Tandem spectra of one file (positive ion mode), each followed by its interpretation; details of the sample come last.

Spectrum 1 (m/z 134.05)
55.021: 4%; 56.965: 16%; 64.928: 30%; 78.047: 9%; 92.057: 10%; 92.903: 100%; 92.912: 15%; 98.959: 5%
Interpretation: Reads as inorganic or metal-containing ion. A better scan would help confirm this. Estimated probability 0.78. tR 529 s.

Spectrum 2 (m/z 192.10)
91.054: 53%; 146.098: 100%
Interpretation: Reads as inorganic or metal-containing ion. A better scan would help confirm this. Estimated probability 0.78. tR 527 s.

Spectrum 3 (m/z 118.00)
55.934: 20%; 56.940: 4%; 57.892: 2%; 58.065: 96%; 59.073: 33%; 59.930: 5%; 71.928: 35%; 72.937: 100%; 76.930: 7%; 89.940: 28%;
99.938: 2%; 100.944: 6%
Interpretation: Reads as inorganic or metal-containing ion. Estimated probability 0.80. tR 530 s.

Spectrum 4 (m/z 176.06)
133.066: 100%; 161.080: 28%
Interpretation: Reads as inorganic or metal-containing ion. A better scan would help confirm this. Estimated probability 0.78. tR 526 s.

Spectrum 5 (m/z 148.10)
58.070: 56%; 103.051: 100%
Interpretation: Reads as inorganic or metal-containing ion. A better scan would help confirm this. Estimated probability 0.78. tR 524 s.

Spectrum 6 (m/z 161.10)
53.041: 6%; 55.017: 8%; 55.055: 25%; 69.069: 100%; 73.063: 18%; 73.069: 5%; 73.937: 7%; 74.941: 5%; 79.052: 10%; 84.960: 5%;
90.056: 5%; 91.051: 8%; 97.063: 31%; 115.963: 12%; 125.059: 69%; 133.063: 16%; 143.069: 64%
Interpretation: Reads as inorganic or metal-containing ion. A better scan would help confirm this. Estimated probability 0.78. tR 514 s.

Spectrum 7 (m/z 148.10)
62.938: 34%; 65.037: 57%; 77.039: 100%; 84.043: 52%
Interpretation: Reads as inorganic or metal-containing ion. A better scan would help confirm this. Estimated probability 0.77. tR 514 s.

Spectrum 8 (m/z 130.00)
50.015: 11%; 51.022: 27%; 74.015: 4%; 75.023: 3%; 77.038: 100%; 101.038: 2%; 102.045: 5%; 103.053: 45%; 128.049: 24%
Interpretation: Reads as inorganic or metal-containing ion. A better scan would help confirm this. Estimated probability 0.77. tR 515 s.

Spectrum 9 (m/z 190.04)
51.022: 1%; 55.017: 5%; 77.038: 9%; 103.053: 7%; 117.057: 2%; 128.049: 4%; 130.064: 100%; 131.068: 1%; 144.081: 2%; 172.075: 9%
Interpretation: Reads as inorganic or metal-containing ion. A better scan would help confirm this. Estimated probability 0.78. tR 516 s.

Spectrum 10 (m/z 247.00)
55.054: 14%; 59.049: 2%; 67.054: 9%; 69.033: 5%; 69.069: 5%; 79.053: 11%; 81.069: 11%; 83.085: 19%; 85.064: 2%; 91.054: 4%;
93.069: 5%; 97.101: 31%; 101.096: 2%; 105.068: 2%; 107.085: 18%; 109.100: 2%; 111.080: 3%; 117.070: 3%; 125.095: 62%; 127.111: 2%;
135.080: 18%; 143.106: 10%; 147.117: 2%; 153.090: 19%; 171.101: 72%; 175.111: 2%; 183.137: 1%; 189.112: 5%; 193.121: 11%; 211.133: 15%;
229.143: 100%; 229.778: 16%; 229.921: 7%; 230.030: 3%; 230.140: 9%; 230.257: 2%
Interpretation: Reads as inorganic or metal-containing ion. A better scan would help confirm this. Estimated probability 0.78. tR 518 s.

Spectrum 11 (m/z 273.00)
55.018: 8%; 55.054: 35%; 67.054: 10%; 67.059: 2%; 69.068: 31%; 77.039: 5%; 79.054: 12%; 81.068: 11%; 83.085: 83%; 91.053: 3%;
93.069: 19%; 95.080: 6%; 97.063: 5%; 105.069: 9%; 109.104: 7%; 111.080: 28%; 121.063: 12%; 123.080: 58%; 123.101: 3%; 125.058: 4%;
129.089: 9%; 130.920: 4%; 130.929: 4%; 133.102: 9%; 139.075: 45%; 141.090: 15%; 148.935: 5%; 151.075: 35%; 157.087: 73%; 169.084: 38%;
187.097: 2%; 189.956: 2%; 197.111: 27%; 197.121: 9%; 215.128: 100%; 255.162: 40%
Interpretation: Reads as inorganic or metal-containing ion. A better scan would help confirm this. Estimated probability 0.78. The spectrum may be mixed. tR 528 s.

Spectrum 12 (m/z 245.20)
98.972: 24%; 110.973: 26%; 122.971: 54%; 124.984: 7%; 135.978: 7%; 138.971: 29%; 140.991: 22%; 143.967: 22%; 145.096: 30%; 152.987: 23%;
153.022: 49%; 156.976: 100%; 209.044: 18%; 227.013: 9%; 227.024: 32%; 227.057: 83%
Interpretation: Reads as inorganic or metal-containing ion. A better scan would help confirm this. Estimated probability 0.78. tR 525 s.

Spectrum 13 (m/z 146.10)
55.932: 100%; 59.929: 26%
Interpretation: Reads as inorganic or metal-containing ion. A better scan would help confirm this. Estimated probability 0.78. tR 517 s.

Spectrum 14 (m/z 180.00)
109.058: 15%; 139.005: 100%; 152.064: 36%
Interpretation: Reads as inorganic or metal-containing ion. A better scan would help confirm this. Estimated probability 0.78. tR 525 s.

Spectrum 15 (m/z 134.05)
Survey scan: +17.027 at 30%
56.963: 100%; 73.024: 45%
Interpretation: Reads as inorganic or metal-containing ion. A better scan would help confirm this. Estimated probability 0.78. tR 519 s.

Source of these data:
Organism or sample type: Mus musculus
Mass spectrometer: ABI Sciex 5600 TripleTOF
Study design: Mouse serum tryptophan metabolites were measured to test whether their levels depend on AHR and CYP1A1 expression. Serum from wild type, Ahr heterozygous and Ahr knockout mice on chow was compared, and wild type mice with or without PCB126 exposure were also compared.
Genotype: wild type
Treatment: none (chow diet)
Material: serum
Sample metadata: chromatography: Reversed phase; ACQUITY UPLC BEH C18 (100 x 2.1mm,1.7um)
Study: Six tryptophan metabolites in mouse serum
